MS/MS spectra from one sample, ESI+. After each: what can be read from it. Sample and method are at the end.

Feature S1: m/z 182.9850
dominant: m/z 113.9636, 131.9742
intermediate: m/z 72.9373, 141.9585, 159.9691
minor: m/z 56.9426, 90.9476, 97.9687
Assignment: Likely inorganic or metal-containing ion. (p = 0.80). It comes off at 383 s.

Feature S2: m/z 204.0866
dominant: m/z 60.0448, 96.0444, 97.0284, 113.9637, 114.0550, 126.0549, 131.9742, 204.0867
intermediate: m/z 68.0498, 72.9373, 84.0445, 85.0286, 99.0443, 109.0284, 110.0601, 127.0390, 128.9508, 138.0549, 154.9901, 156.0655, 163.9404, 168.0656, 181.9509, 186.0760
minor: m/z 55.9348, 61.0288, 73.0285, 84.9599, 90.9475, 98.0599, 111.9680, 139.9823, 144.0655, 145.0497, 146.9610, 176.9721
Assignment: Neutral losses: 2 H2O to 168.0656. Ion formula probably C8H14NO5+. (p = 0.80). It comes off at 384 s.

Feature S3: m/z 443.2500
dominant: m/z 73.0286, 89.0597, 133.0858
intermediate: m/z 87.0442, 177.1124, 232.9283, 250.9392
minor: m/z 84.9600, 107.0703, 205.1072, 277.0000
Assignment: Likely formula C19H38O11 ([M+H]+, ion C19H39O11+). (p = 0.76). It comes off at 384 s.
Structure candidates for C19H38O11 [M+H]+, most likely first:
O=COCCOCCOCCOCCOCCOCCOCCOCCOCCO (in silico) 0.17
O=C(O)CCOCCOCCOCCOCCOCCOCCOCCOCCO 0.05
other 0.78

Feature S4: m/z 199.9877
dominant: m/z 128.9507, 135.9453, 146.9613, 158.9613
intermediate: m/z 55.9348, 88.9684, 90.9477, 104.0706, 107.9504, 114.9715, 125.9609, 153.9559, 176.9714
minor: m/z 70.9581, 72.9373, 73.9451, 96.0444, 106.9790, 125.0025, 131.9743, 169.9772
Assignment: Likely inorganic or metal-containing ion. (p = 0.80). It comes off at 395 s.

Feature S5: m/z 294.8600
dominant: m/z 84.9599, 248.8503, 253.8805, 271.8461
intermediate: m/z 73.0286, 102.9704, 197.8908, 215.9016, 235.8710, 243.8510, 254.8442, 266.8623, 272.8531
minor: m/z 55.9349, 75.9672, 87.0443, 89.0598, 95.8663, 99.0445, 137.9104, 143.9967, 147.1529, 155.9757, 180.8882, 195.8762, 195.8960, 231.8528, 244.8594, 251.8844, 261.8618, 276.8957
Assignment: Likely inorganic or metal-containing ion. (p = 0.80). It comes off at 381 s.

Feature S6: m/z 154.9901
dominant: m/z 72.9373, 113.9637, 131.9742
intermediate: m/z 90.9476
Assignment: Likely inorganic or metal-containing ion. (p = 0.80). It comes off at 389 s.

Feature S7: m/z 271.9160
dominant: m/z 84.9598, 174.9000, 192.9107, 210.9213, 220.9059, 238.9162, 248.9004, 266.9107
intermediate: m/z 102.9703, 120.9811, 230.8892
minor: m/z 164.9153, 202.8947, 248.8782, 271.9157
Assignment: Likely inorganic or metal-containing ion. (p = 0.80). It comes off at 377 s.

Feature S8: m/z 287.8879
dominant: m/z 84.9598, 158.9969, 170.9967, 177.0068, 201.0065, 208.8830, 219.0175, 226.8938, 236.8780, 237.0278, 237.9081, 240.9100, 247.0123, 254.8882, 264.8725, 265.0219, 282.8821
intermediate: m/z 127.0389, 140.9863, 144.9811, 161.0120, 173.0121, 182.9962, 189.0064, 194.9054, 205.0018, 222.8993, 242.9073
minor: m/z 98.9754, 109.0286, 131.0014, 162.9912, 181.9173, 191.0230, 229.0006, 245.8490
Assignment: Likely inorganic or metal-containing ion. This scan alone may not settle the call. (p = 0.71). It comes off at 390 s.

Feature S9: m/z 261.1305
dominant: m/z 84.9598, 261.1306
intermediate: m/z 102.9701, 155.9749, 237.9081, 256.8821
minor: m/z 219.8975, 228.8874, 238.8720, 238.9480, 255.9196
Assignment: Ion formula C10H22NaO6+; adduct and structure open. Another ion of the same compound would help confirm this. It comes off at 379 s.

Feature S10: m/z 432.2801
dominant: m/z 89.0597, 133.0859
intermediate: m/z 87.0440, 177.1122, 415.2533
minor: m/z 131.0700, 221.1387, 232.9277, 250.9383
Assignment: Neutral losses: NH3 to 415.2533. Likely Nonaethylene glycol, OCCOCCOCCOCCOCCOCCOCCOCCOCCO (C18H38O10, [M+NH4]+). (p = 0.88). It comes off at 382 s.
Structure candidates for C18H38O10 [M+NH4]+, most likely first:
Nonaethylene glycol, OCCOCCOCCOCCOCCOCCOCCOCCOCCO 0.88
other 0.12

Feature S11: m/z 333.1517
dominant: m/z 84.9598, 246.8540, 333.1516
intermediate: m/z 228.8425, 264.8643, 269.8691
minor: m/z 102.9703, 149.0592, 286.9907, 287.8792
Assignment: Ion formula C13H26NaO8+; adduct and structure open. Another ion of the same compound would help confirm this. It comes off at 377 s.

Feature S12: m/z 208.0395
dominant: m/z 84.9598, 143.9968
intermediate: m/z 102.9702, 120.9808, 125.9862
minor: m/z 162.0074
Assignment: Probably not a sample metabolite as such: calcium adduct ion, CaC7H10N3O2+. (p = 0.80). It comes off at 380 s.

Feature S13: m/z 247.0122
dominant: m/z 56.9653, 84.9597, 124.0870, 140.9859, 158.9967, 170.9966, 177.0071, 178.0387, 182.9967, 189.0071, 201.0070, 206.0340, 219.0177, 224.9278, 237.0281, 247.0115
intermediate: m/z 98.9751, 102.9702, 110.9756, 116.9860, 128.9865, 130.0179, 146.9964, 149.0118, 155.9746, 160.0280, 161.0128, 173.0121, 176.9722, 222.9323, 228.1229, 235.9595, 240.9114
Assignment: Likely metal adduct ion. (p = 0.87). It comes off at 392 s.

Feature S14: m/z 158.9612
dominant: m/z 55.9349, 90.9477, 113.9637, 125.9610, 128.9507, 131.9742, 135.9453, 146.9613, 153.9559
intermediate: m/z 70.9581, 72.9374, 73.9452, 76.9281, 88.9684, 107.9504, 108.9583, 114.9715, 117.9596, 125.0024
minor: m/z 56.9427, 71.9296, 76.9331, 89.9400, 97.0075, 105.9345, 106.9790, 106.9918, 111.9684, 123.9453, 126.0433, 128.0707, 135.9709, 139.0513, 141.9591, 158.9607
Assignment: Likely inorganic or metal-containing ion. (p = 0.80). It comes off at 377 s.

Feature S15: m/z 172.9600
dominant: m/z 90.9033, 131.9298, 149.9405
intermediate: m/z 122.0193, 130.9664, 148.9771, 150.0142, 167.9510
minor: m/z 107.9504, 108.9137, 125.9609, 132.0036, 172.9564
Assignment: Likely inorganic or metal-containing ion. (p = 0.80). It comes off at 378 s.

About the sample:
Instrument: Q Exactive
Study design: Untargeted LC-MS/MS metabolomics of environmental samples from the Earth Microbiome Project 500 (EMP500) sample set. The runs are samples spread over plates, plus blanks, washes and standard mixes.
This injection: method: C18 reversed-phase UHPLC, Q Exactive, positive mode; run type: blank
Study: EMP 500 Metabolomics
MassIVE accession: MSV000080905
